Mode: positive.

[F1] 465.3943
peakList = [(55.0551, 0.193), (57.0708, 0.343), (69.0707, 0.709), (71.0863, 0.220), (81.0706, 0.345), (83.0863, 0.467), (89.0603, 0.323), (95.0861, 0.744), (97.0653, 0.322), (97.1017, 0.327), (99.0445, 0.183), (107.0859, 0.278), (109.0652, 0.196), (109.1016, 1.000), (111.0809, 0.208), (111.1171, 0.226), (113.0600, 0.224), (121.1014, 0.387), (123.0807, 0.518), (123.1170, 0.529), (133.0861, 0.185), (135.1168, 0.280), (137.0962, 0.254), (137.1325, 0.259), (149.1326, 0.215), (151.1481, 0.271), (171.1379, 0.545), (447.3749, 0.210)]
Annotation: Tentative composition C29H53O4+. (p = 0.72). Observed at 12.6 min.
Peaks: 55.0551 = C4H7+ | 57.0708 = C4H9+ | 69.0707 = C5H9+ | 71.0863 = C5H11+ | 81.0706 = C6H9+ | 83.0863 = C6H11+ | 95.0861 = C7H11+ | 97.0653 = C6H9O+ | 97.1017 = C7H13+ | 99.0445 = C5H7O2+ | 107.0859 = C8H11+ | 109.0652 = C7H9O+ | 109.1016 = C8H13+ | 111.0809 = C7H11O+ | 111.1171 = C8H15+ | 113.0600 = C6H9O2+ | 123.1170 = C9H15+ | 135.1168 = C10H15+ | 137.0962 = C9H13O+ | 137.1325 = C10H17+ | 149.1326 = C11H17+ | 151.1481 = C11H19+ | 171.1379 = C10H19O2+

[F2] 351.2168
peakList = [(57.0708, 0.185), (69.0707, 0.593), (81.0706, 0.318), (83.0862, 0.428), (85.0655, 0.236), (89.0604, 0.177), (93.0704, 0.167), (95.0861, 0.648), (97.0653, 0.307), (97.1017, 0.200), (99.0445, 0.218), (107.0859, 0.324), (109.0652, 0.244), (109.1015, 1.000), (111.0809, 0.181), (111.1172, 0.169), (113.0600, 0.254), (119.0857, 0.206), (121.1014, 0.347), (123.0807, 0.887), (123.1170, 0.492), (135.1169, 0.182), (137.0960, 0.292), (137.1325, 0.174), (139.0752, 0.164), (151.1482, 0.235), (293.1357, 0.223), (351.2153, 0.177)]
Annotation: Ranked ion formulas (unconfirmed): C20H31O5+ (score 0.83, explains 96%). Assuming C20H31O5+: peaks explained: 151.1482 C11H19+, 139.0752 C8H11O2+, 137.1325 C10H17+, 137.0960 C9H13O+, 135.1169 C10H15+, 123.1170 C9H15+, 119.0857 C9H11+, 113.0600 C6H9O2+, 111.1172 C8H15+, 111.0809 C7H11O+, 109.1015 C8H13+, 109.0652 C7H9O+, 107.0859 C8H11+, 99.0445 C5H7O2+, 97.1017 C7H13+, 97.0653 C6H9O+, 95.0861 C7H11+, 93.0704 C7H9+, 85.0655 C5H9O+, 83.0862 C6H11+, 81.0706 C6H9+, 69.0707 C5H9+, 57.0708 C4H9+. Observed at 13.4 min.

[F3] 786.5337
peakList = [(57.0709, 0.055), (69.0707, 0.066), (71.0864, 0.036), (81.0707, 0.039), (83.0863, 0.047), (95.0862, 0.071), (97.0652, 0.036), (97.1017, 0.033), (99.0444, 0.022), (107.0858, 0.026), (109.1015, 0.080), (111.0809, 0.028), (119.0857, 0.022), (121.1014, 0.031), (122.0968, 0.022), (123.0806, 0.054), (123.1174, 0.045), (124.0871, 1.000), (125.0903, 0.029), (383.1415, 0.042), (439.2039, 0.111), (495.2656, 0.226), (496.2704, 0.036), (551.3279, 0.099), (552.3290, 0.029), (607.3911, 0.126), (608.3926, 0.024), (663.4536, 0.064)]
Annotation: Fragments with one fitting formula: 124.0871 C6H10N3+, 109.1015 C8H13+, 95.0862 C7H11+, 69.0707 C5H9+, 57.0709 C4H9+. Observed at 14.3 min.

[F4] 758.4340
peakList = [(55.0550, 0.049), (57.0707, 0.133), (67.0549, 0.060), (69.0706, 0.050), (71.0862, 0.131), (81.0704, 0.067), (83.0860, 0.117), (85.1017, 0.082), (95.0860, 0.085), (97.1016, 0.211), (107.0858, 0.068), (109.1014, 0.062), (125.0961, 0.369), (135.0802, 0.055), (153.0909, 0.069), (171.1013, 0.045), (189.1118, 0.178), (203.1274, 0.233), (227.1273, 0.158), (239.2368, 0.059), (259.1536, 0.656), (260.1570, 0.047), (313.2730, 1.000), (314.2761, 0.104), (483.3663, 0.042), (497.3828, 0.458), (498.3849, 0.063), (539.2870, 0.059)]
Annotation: C35H68NO14S+; most likely C35H64O14S as [M+NH4]+. No structure assigned. (p = 0.93). Observed at 14.6 min.
Peaks: 55.0550 = C4H7+ | 57.0707 = C4H9+ | 67.0549 = C5H7+ | 69.0706 = C5H9+ | 71.0862 = C5H11+ | 81.0704 = C6H9+ | 83.0860 = C6H11+ | 85.1017 = C6H13+ | 95.0860 = C7H11+ | 97.1016 = C7H13+ | 107.0858 = C8H11+ | 109.1014 = C8H13+ | 125.0961 = C8H13O+ | 135.0802 = C9H11O+ | 153.0909 = C9H13O2+ | 171.1013 = C9H15O3+ | 189.1118 = C9H17O4+ | 239.2368 = C16H31O+ | 483.3663 = C32H51OS+

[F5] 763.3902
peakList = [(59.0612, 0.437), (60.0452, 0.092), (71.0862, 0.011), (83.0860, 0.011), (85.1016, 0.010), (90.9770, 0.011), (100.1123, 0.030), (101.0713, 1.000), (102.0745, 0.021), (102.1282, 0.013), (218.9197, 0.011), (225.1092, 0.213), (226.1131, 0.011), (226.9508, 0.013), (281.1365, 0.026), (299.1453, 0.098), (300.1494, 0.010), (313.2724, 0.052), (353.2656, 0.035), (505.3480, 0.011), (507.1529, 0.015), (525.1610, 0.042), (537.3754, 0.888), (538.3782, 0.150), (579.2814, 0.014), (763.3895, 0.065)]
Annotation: Composition C35H64NaO14S+; not identified further. Another ion of the same compound would help confirm this. Much of the strong signal is not assigned to this ion. Observed at 14.6 min.

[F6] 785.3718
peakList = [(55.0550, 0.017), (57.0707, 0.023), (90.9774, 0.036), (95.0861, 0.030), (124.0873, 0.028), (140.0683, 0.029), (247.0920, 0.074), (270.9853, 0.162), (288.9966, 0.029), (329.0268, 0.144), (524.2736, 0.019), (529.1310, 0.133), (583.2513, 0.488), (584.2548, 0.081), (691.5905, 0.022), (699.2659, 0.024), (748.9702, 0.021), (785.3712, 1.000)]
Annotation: Fragments with one fitting formula: 124.0873 C6H10N3+, 95.0861 C7H11+. Observed at 14.7 min.

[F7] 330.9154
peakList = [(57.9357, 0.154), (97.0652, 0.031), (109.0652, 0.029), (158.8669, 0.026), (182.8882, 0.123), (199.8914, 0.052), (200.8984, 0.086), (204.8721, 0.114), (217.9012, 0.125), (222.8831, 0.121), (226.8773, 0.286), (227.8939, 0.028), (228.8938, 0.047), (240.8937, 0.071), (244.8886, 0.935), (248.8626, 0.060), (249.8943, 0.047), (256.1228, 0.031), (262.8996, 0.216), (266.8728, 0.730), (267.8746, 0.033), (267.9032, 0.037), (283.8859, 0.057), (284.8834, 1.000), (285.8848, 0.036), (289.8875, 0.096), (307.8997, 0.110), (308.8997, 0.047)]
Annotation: Reads as inorganic or metal-containing ion. (p = 0.80). Observed at 14.7 min.

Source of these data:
Source given for the study: environmental samples
Preparation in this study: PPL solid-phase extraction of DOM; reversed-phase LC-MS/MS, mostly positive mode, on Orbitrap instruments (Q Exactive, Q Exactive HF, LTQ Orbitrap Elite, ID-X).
This injection: extract: PPL solid-phase extraction; material: marine dissolved organic matter, PPL extract; method: laboratory 12
Study: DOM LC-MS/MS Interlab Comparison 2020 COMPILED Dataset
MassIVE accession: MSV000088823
